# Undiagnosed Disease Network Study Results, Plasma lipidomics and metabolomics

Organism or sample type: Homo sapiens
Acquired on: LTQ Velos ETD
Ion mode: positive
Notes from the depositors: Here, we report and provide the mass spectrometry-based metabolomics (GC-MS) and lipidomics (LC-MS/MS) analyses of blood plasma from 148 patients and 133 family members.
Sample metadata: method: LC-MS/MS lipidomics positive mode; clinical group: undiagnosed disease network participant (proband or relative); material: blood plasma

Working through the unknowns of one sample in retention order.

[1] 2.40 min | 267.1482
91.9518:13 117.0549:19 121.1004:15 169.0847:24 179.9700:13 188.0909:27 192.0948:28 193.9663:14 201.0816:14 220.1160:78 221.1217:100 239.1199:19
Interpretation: By mass alone: 121.1004 C9H13+, 117.0549 C5H9O3+. No confident formula. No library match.

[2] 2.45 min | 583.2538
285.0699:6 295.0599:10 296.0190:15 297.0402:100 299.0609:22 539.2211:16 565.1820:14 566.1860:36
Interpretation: Ion formula probably C33H35N4O6+.

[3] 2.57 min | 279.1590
95.0855:5[C7H11+] 149.0232:100[C8H5O3+]
Interpretation: Ion C16H23O4+, likely [M+H]+ of C16H22O4; structure open. Likely class: Benzene and substituted derivatives.
Ranked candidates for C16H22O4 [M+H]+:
  Dibutyl phthalate, CCCCOC(=O)c1ccccc1C(=O)OCCCC: 30%
  Diisobutyl phthalate, CC(C)COC(=O)c1ccccc1C(=O)OCC(C)C: 11%
  MEHP, CCCCC(CC)COC(=O)c1ccccc1C(=O)O: 7%
  Octyl hydrogen phthalate, CCCCCCCCOC(=O)c1ccccc1C(=O)O: 5%
  not listed: 47%

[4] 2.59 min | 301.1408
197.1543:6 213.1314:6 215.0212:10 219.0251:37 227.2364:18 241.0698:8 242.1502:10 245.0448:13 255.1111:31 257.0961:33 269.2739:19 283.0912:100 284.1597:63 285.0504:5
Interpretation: Ion formula probably C16H22NaO4+. This scan alone may not settle the call. Much of the strong signal is not assigned to this ion.

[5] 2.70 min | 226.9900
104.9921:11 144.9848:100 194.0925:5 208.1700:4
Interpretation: Reads as inorganic or metal-containing ion.

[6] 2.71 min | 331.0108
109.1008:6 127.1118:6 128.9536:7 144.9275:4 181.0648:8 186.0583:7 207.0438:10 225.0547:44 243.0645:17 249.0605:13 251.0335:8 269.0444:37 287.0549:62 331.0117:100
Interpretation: By mass alone: 127.1118 C8H15O+, 109.1008 C8H13+. No confident formula. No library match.

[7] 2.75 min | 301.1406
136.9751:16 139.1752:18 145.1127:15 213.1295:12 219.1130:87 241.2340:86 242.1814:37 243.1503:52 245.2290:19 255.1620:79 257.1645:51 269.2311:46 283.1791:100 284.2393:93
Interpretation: Ion formula probably C16H22NaO4+. This scan alone may not settle the call. Much of the strong signal is not assigned to this ion.

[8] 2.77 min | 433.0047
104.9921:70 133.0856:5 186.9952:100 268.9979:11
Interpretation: Likely salt cluster ion: C10H15O10Na6+.

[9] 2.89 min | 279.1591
149.0233:100[C8H5O3+]
Interpretation: Ion C16H23O4+, likely [M+H]+ of C16H22O4; structure open. Likely class: Benzene and substituted derivatives.
Ranked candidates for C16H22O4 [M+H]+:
  Dibutyl phthalate, CCCCOC(=O)c1ccccc1C(=O)OCCCC: 30%
  Diisobutyl phthalate, CC(C)COC(=O)c1ccccc1C(=O)OCC(C)C: 11%
  MEHP, CCCCC(CC)COC(=O)c1ccccc1C(=O)O: 8%
  Octyl hydrogen phthalate, CCCCCCCCOC(=O)c1ccccc1C(=O)O: 5%
  not listed: 46%

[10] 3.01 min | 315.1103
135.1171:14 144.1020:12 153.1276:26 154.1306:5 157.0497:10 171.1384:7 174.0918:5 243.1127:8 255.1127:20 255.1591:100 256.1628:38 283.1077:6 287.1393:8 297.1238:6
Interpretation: By mass alone: 171.1384 C10H19O2+, 153.1276 C10H17O+, 144.1020 C7H14NO2+, 135.1171 C10H15+. No confident formula. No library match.

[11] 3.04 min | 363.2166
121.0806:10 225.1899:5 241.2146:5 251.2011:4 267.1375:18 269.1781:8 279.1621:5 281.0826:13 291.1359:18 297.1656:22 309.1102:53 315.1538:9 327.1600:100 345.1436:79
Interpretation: Ion formula probably C21H31O5+. This scan alone may not settle the call. Much of the strong signal is not assigned to this ion.

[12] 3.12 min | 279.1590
149.0233:100[C8H5O3+]
Interpretation: Ion C16H23O4+, likely [M+H]+ of C16H22O4; structure open. Likely class: Benzene and substituted derivatives.
Ranked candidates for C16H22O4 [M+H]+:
  Dibutyl phthalate, CCCCOC(=O)c1ccccc1C(=O)OCCCC: 27%
  Octyl hydrogen phthalate, CCCCCCCCOC(=O)c1ccccc1C(=O)O: 5%
  Diisobutyl phthalate, CC(C)COC(=O)c1ccccc1C(=O)OCC(C)C: 5%
  not listed: 63%

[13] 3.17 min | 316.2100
159.0654:2[C7H11O4+] 176.0918:13[C7H14NO4+] 216.1231:42[C10H18NO4+] 256.1629:3 257.1761:3 260.1494:2[C12H22NO5+ (loss of C4H8)] 316.2119:100[C16H30NO5+ precursor]
Interpretation: Ion C16H30NO5+, likely [M+H]+ of C16H29NO5; structure open.
Ranked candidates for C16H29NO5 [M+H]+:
  COC(=O)CCC(=O)OCCN1C(C)(C)CC(O)CC1(C)C: 37%
  C=C(CC(=O)OC)OOCCN1C(C)(C)CC(O)CC1(C)C: 17%
  not listed: 46%

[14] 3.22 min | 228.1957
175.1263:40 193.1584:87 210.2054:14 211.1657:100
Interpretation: Ion formula probably C13H26NO2+.

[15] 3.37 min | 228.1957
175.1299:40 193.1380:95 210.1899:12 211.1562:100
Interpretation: Ion formula C13H26NO2+; adduct and structure open. This scan alone may not settle the call. Much of the strong signal is not assigned to this ion.

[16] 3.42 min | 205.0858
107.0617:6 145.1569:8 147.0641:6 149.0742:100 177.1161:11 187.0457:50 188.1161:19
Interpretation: Ion formula probably C12H13O3+. This scan alone may not settle the call. Much of the strong signal is not assigned to this ion.

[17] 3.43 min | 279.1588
149.0234:100[C8H5O3+]
Interpretation: [M+H]+ of C16H22O4; a weak lead is Dibutyl phthalate, CCCCOC(=O)c1ccccc1C(=O)OCCCC or something close to it. Likely class: Benzene and substituted derivatives.
Ranked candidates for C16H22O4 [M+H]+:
  Dibutyl phthalate, CCCCOC(=O)c1ccccc1C(=O)OCCCC: 51%
  Diisobutyl phthalate, CC(C)COC(=O)c1ccccc1C(=O)OCC(C)C: 7%
  MEHP, CCCCC(CC)COC(=O)c1ccccc1C(=O)O: 5%
  not listed: 37%

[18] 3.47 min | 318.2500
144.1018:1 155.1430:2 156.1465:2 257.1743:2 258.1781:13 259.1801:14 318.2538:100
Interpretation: By mass alone: 155.1430 C10H19O+. No confident formula. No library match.

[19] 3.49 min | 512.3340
104.1068:15[C5H14NO+] 184.0733:100[C5H15NO4P+] 494.3238:5[C24H49NO7P+ (loss of H2O)] 512.3348:15[C24H51NO8P+ precursor]
Interpretation: A weak lead: LPC 16:0;O, C24H50NO8P, [M+H]+.

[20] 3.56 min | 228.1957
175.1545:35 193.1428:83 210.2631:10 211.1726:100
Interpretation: Ion formula C13H26NO2+; adduct and structure open. This scan alone may not settle the call. Much of the strong signal is not assigned to this ion.

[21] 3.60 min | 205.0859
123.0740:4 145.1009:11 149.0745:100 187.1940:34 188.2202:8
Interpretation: Ion formula probably C12H13O3+. This scan alone may not settle the call. Much of the strong signal is not assigned to this ion.

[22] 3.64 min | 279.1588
109.1008:4[C8H13+] 149.0233:100[C8H5O3+] 201.0458:6
Interpretation: Ion C16H23O4+, likely [M+H]+ of C16H22O4; structure open. Likely class: Benzene and substituted derivatives.
Ranked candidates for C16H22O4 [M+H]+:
  Dibutyl phthalate, CCCCOC(=O)c1ccccc1C(=O)OCCCC: 30%
  Diisobutyl phthalate, CC(C)COC(=O)c1ccccc1C(=O)OCC(C)C: 8%
  MEHP, CCCCC(CC)COC(=O)c1ccccc1C(=O)O: 5%
  Octyl hydrogen phthalate, CCCCCCCCOC(=O)c1ccccc1C(=O)O: 5%
  not listed: 52%

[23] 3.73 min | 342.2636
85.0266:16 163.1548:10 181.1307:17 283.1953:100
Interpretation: Ion formula probably C19H36NO4+. This scan alone may not settle the call. Much of the strong signal is not assigned to this ion.

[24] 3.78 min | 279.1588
95.0846:5[C7H11+] 109.1007:5[C8H13+] 149.0233:100[C8H5O3+] 262.1797:4
Interpretation: [M+H]+ of C16H22O4; a weak lead is Dibutyl phthalate, CCCCOC(=O)c1ccccc1C(=O)OCCCC or something close to it. Likely class: Benzene and substituted derivatives.
Ranked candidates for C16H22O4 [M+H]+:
  Dibutyl phthalate, CCCCOC(=O)c1ccccc1C(=O)OCCCC: 51%
  Diisobutyl phthalate, CC(C)COC(=O)c1ccccc1C(=O)OCC(C)C: 7%
  MEHP, CCCCC(CC)COC(=O)c1ccccc1C(=O)O: 5%
  not listed: 37%

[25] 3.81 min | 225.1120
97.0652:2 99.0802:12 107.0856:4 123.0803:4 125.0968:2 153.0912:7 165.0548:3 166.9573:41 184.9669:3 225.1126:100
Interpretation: Ion formula C12H17O4+; adduct and structure open. This scan alone may not settle the call.

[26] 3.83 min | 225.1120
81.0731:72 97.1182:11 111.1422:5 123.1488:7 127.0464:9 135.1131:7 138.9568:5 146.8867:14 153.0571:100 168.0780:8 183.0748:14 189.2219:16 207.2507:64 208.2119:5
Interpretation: Ion formula C12H17O4+; adduct and structure open. This scan alone may not settle the call. Much of the strong signal is not assigned to this ion.

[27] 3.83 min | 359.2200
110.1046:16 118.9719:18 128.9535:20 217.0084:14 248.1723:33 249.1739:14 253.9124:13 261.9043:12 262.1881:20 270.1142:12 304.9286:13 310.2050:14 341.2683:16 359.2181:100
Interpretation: Ion formula probably C22H31O4+. This scan alone may not settle the call.

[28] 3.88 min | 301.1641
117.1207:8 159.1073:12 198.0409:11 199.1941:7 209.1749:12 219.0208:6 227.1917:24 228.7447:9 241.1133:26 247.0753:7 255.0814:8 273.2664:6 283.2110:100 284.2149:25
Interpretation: Ion formula probably C15H25O6+. This ion alone may not settle the call. Much of the strong signal is not assigned to this ion.

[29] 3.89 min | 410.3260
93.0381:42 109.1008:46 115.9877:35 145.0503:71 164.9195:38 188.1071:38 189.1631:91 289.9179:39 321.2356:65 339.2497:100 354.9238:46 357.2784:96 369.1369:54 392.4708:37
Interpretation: Ion formula probably C24H44NO4+.
